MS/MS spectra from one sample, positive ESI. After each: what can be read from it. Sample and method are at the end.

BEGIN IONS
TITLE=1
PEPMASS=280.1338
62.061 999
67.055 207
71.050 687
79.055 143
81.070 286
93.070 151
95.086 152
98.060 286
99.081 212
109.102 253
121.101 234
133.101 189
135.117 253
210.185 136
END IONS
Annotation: Formula candidates: C18H18NO2+, score 0.50. Fragments with one fitting formula: 133.101 C10H13+, 121.101 C9H13+, 109.102 C8H13+, 99.081 C6H11O+, 98.060 C5H8NO+, 95.086 C7H11+, 93.070 C7H9+, 81.070 C6H9+, 79.055 C6H7+, 71.050 C4H7O+, 67.055 C5H7+, 62.061 C2H8NO+. Retention 12.0 min.

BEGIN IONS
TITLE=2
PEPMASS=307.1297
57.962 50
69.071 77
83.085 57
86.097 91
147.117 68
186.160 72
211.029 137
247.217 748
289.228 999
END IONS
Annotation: Fragments with one fitting formula: 147.117 C11H15+, 86.097 C5H12N+, 83.085 C6H11+, 69.071 C5H9+. Retention 12.0 min.

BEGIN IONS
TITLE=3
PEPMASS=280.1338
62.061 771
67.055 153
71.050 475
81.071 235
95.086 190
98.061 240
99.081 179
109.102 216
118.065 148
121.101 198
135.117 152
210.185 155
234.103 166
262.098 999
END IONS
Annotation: Fragments with one fitting formula: 121.101 C9H13+, 118.065 C8H8N+, 109.102 C8H13+, 99.081 C6H11O+, 98.061 C5H8NO+, 95.086 C7H11+, 81.071 C6H9+, 71.050 C4H7O+, 67.055 C5H7+. Retention 12.0 min.

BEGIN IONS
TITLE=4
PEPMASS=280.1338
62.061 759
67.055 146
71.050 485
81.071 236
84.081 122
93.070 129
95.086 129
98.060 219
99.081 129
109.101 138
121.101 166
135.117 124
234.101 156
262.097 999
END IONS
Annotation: Fragments with one fitting formula: 121.101 C9H13+, 109.101 C8H13+, 99.081 C6H11O+, 98.060 C5H8NO+, 95.086 C7H11+, 93.070 C7H9+, 84.081 C5H10N+, 81.071 C6H9+, 71.050 C4H7O+, 67.055 C5H7+, 62.061 C2H8NO+. Retention 12.0 min.

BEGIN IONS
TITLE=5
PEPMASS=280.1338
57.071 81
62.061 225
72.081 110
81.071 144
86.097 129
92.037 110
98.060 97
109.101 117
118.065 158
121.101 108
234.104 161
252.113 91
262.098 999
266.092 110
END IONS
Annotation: Fragments with one fitting formula: 121.101 C9H13+, 118.065 C8H8N+, 109.101 C8H13+, 98.060 C5H8NO+, 86.097 C5H12N+, 81.071 C6H9+, 72.081 C4H10N+, 62.061 C2H8NO+. Retention 12.0 min.

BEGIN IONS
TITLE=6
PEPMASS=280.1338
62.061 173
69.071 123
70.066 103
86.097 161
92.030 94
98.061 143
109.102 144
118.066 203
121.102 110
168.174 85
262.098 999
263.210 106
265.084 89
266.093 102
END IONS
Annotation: Fragments with one fitting formula: 121.102 C9H13+, 118.066 C8H8N+, 109.102 C8H13+, 98.061 C5H8NO+, 86.097 C5H12N+, 70.066 C4H8N+, 69.071 C5H9+, 62.061 C2H8NO+. Retention 12.0 min.

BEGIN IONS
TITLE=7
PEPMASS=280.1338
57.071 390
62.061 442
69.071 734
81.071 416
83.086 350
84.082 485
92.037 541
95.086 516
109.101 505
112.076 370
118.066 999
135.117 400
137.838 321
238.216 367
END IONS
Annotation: Fragments with one fitting formula: 118.066 C8H8N+, 109.101 C8H13+, 95.086 C7H11+, 84.082 C5H10N+, 83.086 C6H11+, 81.071 C6H9+, 57.071 C4H9+. Retention 12.1 min.

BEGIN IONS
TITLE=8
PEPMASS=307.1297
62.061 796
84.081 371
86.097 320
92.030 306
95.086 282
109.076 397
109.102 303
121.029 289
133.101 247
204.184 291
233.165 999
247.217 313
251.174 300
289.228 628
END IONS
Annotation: Fragments with one fitting formula: 133.101 C10H13+, 109.102 C8H13+, 109.076 C6H9N2+, 95.086 C7H11+, 86.097 C5H12N+, 84.081 C5H10N+. Retention 12.1 min.

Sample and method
Source: Caenorhabditis elegans
Mass spectrometer: Q Exactive HF
Preparation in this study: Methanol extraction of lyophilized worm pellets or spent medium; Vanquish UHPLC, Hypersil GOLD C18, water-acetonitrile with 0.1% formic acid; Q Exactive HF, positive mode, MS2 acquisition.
Run details: material: spent medium (exo-metabolome); genotype: wild type (N2); method: MS2 acquisition: prm
Dataset: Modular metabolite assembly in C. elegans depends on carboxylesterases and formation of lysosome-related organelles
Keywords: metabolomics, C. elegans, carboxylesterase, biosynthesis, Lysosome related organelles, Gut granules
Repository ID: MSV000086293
